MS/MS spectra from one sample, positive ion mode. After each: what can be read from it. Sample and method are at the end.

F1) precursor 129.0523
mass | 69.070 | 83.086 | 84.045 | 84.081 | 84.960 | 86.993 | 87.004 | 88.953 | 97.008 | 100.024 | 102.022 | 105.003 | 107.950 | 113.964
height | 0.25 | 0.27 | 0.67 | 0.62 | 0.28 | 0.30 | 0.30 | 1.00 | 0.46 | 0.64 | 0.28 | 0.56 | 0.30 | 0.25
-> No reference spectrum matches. No formula scored well. Neutral losses: C3H6 to 87.004. Low-mass fragments fit 84.045 C4H6NO+. Commonly read as 84.045 (glutamate or glutamine fragment), though other structures fit. Elutes at 78 s.

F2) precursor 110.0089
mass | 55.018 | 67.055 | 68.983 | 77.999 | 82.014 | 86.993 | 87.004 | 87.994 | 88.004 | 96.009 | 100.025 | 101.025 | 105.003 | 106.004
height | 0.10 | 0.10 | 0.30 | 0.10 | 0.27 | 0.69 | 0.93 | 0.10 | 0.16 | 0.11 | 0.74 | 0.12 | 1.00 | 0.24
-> Likely magnesium adduct ion: MgC3H4NO2+. Estimated probability 0.88. Elutes at 65 s.

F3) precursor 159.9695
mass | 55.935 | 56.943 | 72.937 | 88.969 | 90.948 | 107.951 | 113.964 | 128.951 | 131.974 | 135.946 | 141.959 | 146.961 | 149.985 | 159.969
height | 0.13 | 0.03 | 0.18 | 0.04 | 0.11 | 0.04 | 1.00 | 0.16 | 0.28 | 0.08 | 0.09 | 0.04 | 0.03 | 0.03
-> Reads as inorganic or metal-containing ion. Estimated probability 0.80. Elutes at 70 s.

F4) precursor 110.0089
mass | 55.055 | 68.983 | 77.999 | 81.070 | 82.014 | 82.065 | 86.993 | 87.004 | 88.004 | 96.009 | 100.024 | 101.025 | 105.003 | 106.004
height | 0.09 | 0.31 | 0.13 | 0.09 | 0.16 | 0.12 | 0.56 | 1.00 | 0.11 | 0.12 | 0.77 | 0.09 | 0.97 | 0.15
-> Likely magnesium adduct ion: MgC3H4NO2+. Estimated probability 0.96. Elutes at 86 s.

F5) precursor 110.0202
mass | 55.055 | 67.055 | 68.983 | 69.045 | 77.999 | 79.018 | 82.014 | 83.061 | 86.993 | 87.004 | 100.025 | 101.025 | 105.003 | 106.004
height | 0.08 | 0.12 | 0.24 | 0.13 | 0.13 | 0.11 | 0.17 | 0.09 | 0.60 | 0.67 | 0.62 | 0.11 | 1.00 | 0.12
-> Likely magnesium adduct ion: MgC2H4N3O+. Estimated probability 0.65. Elutes at 78 s.

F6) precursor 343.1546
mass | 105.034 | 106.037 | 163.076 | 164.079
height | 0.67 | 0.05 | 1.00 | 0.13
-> [M+H]+ of C20H22O5; a weak lead is Di(propylene glycol) dibenzoate, CC(COCC(C)OC(=O)c1ccccc1)OC(=O)c1ccccc1 or something close to it. A better scan would help confirm this. Estimated probability 0.54. Elutes at 85 s.
Peaks: 105.034 = C7H5O+; 163.076 = C10H11O2+
Possible structures for C20H22O5 [M+H]+ (probability): Di(propylene glycol) dibenzoate, CC(COCC(C)OC(=O)c1ccccc1)OC(=O)c1ccccc1 36%; 2-(2-benzoyloxypropoxy)propyl benzoate, CC(COC(=O)c1ccccc1)OCC(C)OC(=O)c1ccccc1 19%; 3-(3-benzoyloxypropoxy)propyl benzoate, O=C(OCCCOCCCOC(=O)c1ccccc1)c1ccccc1 8%; other 37%

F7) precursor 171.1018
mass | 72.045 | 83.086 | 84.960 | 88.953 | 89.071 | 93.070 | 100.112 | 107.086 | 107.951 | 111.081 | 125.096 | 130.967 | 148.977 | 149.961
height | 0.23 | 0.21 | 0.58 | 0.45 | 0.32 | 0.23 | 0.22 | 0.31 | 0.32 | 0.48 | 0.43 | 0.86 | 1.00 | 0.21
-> Ion C9H15O3+, likely [M+H]+ of C9H14O3; structure open. Much of the strong signal is not assigned to this ion. Elutes at 57 s.

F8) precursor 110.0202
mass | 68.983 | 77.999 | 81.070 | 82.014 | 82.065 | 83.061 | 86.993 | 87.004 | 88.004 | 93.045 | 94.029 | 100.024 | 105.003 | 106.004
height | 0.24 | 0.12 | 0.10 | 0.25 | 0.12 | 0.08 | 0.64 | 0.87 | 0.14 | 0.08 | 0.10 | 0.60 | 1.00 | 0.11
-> Likely magnesium adduct ion: MgC2H4N3O+. Estimated probability 0.65. Elutes at 61 s.

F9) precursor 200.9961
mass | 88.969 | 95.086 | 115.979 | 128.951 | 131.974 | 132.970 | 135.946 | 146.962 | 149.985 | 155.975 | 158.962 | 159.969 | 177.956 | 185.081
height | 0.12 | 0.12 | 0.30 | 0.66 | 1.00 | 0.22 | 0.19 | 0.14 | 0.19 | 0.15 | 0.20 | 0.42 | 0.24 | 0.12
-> Reads as inorganic or metal-containing ion. Estimated probability 0.80. Elutes at 67 s.

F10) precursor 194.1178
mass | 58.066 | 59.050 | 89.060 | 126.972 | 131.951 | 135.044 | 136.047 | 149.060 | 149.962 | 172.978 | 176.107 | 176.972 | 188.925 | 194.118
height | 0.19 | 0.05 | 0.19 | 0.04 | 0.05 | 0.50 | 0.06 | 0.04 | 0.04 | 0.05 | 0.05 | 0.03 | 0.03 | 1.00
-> Best ion formula, uncertain: C11H16NO2+. Estimated probability 0.66. Elutes at 58 s.
Peaks: 58.066 = C3H8N+; 59.050 = C3H7O+; 135.044 = C8H7O2+ (C3H9N lost); 149.060 = C9H9O2+ (C2H7N lost); 176.107 = C11H14NO+ (H2O lost); 194.118 = C11H16NO2+ precursor
Possible structures for C11H16NO2 [M]+ (probability): (3-carboxyphenyl)methyl-trimethylazanium, C[N+](C)(C)Cc1cccc(C(=O)O)c1 37%; (4-carboxyphenyl)methyl-trimethylazanium, C[N+](C)(C)Cc1ccc(C(=O)O)cc1 5%; other 58%

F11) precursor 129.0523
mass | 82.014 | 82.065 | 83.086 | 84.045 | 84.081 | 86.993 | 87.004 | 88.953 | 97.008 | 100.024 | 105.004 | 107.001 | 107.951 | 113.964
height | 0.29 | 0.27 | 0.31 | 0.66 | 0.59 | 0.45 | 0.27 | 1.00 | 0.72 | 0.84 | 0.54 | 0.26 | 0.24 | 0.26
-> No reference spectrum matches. No formula scored well. Neutral losses: C3H6 to 87.004. Low-mass fragments fit 84.045 C4H6NO+. Commonly read as 84.045 (glutamate or glutamine fragment), though other structures fit. Elutes at 66 s.

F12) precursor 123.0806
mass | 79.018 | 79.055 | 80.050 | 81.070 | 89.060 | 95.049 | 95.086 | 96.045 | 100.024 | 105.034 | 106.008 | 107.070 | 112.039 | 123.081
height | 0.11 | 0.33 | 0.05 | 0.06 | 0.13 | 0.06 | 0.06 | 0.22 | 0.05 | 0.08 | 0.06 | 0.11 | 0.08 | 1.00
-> Ion C8H11O+, likely [M+H]+ of C8H10O; structure open. Elutes at 60 s.

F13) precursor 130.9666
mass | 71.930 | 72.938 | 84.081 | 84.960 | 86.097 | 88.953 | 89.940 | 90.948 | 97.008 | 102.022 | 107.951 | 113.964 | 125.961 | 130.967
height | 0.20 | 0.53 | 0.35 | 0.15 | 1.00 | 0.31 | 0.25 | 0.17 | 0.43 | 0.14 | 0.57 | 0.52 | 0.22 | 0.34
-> Likely iron adduct ion: FeC2H5NO2+. Estimated probability 0.97. Elutes at 79 s.

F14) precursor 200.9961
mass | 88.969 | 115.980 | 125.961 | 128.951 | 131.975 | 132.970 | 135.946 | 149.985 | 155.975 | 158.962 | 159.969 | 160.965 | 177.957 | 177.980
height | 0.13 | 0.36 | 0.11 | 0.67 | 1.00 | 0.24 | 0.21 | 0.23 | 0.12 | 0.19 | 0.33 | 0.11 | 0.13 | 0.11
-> Reads as inorganic or metal-containing ion. Estimated probability 0.80. Elutes at 81 s.

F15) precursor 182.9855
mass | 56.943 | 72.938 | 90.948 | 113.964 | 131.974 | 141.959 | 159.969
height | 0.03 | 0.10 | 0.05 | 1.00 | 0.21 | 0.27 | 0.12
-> Reads as inorganic or metal-containing ion. Estimated probability 0.80. Elutes at 86 s.

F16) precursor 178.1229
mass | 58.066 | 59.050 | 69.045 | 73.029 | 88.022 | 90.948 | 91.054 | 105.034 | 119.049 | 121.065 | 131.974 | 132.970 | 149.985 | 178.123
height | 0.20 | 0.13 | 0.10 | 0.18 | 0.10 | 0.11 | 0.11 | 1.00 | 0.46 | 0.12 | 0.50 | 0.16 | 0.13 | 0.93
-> Best ion formula, uncertain: C11H16NO+. Estimated probability 0.66. Elutes at 73 s.
Peaks: 58.066 = C3H8N+; 59.050 = C3H7O+; 91.054 = C7H7+ (C4H9NO lost); 105.034 = C7H5O+ (C4H11N lost); 119.049 = C8H7O+ (C3H9N lost); 121.065 = C8H9O+ (C3H7N lost); 178.123 = C11H16NO+ precursor
Possible structures for C11H16NO [M]+ (probability): trimethyl(phenacyl)azanium, C[N+](C)(C)CC(=O)c1ccccc1 10%; other 90%

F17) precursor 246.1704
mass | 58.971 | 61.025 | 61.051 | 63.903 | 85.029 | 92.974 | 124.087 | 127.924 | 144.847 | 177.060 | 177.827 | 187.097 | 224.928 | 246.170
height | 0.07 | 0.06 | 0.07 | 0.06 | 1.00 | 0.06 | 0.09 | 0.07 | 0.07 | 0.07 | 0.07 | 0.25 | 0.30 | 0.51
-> Best ion formula, uncertain: C12H24NO4+. Estimated probability 0.78. Elutes at 84 s.
Peaks: 85.029 = C4H5O2+; 187.097 = C9H15O4+ (C3H9N lost); 246.170 = C12H24NO4+ precursor

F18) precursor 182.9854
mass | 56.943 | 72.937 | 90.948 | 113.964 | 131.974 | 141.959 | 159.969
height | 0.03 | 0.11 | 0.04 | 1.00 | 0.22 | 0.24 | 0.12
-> Reads as inorganic or metal-containing ion. Estimated probability 0.80. Elutes at 75 s.

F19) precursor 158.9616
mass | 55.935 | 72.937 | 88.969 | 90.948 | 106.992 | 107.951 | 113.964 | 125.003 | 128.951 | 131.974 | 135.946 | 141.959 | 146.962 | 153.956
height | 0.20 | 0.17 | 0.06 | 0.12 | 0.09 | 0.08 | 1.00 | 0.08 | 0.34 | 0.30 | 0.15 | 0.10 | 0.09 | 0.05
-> Reads as inorganic or metal-containing ion. Estimated probability 0.80. Elutes at 74 s.

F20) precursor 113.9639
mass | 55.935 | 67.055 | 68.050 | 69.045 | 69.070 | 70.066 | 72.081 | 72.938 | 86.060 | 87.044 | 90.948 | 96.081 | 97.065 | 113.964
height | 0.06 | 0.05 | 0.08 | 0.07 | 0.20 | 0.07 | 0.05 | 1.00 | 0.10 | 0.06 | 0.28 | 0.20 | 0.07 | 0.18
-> Likely iron adduct ion: FeC2H4NO+. Estimated probability 0.97. Elutes at 77 s.

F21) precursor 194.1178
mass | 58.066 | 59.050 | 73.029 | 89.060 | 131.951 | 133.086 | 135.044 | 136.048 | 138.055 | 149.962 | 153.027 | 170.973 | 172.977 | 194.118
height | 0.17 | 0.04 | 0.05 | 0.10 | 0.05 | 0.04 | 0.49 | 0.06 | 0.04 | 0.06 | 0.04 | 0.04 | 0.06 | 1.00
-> Best ion formula, uncertain: C11H16NO2+. Estimated probability 0.66. Elutes at 68 s.
Peaks: 58.066 = C3H8N+; 59.050 = C3H7O+; 73.029 = C3H5O2+; 135.044 = C8H7O2+ (C3H9N lost); 138.055 = C7H8NO2+ (C4H8 lost); 194.118 = C11H16NO2+ precursor
Possible structures for C11H16NO2 [M]+ (probability): (3-carboxyphenyl)methyl-trimethylazanium, C[N+](C)(C)Cc1cccc(C(=O)O)c1 37%; (4-carboxyphenyl)methyl-trimethylazanium, C[N+](C)(C)Cc1ccc(C(=O)O)cc1 5%; other 58%

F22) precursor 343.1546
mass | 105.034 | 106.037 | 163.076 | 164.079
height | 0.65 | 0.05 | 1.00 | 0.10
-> [M+H]+ of C20H22O5; best candidate, uncertain: Di(propylene glycol) dibenzoate, CC(COCC(C)OC(=O)c1ccccc1)OC(=O)c1ccccc1. Likely class: Benzene and substituted derivatives. Estimated probability 0.61. Elutes at 64 s.
Peaks: 105.034 = C7H5O+; 163.076 = C10H11O2+
Possible structures for C20H22O5 [M+H]+ (probability): Di(propylene glycol) dibenzoate, CC(COCC(C)OC(=O)c1ccccc1)OC(=O)c1ccccc1 61%; 2-(2-benzoyloxypropoxy)propyl benzoate, CC(COC(=O)c1ccccc1)OCC(C)OC(=O)c1ccccc1 11%; 3-(3-benzoyloxypropoxy)propyl benzoate, O=C(OCCCOCCCOC(=O)c1ccccc1)c1ccccc1 10%; 2-(1-benzoyloxypropan-2-yloxy)propyl benzoate, CC(COC(=O)c1ccccc1)OC(C)COC(=O)c1ccccc1 9%; other 9%

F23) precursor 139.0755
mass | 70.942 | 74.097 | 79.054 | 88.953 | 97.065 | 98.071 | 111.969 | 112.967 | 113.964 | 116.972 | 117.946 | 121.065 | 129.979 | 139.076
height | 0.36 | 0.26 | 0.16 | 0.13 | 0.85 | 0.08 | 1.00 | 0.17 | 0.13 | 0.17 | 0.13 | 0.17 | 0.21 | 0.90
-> Best ion formula, uncertain: C8H11O2+. Much of the strong signal is not assigned to this ion. Elutes at 57 s.

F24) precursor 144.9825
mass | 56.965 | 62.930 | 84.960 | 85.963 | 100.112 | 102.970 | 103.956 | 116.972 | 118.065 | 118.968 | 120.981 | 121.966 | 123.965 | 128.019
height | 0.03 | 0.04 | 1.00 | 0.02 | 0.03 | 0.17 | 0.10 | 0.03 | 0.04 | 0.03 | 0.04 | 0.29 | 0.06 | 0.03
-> Reads as inorganic or metal-containing ion. Estimated probability 0.80. Elutes at 64 s.

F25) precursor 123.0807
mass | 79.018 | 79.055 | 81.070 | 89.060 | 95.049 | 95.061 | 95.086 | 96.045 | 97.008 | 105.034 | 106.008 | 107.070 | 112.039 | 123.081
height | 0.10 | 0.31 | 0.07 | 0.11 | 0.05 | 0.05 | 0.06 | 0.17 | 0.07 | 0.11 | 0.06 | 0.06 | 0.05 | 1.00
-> Ion C8H11O+, likely [M+H]+ of C8H10O; structure open. Elutes at 70 s.

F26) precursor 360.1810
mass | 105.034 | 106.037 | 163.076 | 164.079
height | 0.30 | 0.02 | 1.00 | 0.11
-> [M+NH4]+ of C20H22O5; best candidate, uncertain: Di(propylene glycol) dibenzoate, CC(COCC(C)OC(=O)c1ccccc1)OC(=O)c1ccccc1. Likely class: Benzene and substituted derivatives. Estimated probability 0.63. Elutes at 82 s.
Peaks: 105.034 = C7H5O+; 163.076 = C10H11O2+
Possible structures for C20H22O5 [M+NH4]+ (probability): Di(propylene glycol) dibenzoate, CC(COCC(C)OC(=O)c1ccccc1)OC(=O)c1ccccc1 63%; 2-(2-benzoyloxypropoxy)propyl benzoate, CC(COC(=O)c1ccccc1)OCC(C)OC(=O)c1ccccc1 14%; 2-(1-benzoyloxypropan-2-yloxy)propyl benzoate, CC(COC(=O)c1ccccc1)OC(C)COC(=O)c1ccccc1 6%; 3-(3-benzoyloxypropoxy)propyl benzoate, O=C(OCCCOCCCOC(=O)c1ccccc1)c1ccccc1 4%; other 13%

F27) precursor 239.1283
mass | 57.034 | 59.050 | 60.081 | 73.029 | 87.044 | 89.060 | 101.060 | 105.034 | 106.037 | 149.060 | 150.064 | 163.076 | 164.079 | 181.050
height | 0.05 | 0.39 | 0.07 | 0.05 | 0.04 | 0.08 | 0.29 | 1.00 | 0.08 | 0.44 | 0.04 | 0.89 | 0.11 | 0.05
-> Ion C13H19O4+, likely [M+H]+ of C13H18O4; structure open. Estimated probability 0.71. Elutes at 77 s.
Peaks: 57.034 = C3H5O+; 59.050 = C3H7O+; 73.029 = C3H5O2+; 87.044 = C4H7O2+; 89.060 = C4H9O2+; 101.060 = C5H9O2+; 105.034 = C7H5O+; 149.060 = C9H9O2+ (C4H10O2 lost); 163.076 = C10H11O2+ (C3H8O2 lost); 181.050 = C9H9O4+ (C4H10 lost)

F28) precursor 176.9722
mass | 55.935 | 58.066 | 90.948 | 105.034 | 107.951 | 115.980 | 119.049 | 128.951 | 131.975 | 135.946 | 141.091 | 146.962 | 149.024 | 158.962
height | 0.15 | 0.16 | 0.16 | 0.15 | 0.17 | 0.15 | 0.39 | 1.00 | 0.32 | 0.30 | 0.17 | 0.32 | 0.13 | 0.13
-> Likely iron adduct ion: FeC3H7NO4+. Estimated probability 0.95. Elutes at 65 s.

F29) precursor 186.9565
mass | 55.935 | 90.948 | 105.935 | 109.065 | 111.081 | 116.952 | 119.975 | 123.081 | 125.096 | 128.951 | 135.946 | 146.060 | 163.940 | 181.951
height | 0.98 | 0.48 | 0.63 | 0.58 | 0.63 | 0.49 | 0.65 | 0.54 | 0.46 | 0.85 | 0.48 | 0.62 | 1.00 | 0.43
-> Reads as inorganic or metal-containing ion. Estimated probability 0.80. Elutes at 68 s.

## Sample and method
Species: Mus musculus
MS platform: Q Exactive
Study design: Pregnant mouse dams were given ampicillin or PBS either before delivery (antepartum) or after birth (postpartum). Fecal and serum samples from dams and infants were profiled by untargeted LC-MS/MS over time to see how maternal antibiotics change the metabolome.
Run details: method: C18 positive mode DDA Q Exactive; material: serum
Title: Maternal Infant Mouse Antibiotics
MassIVE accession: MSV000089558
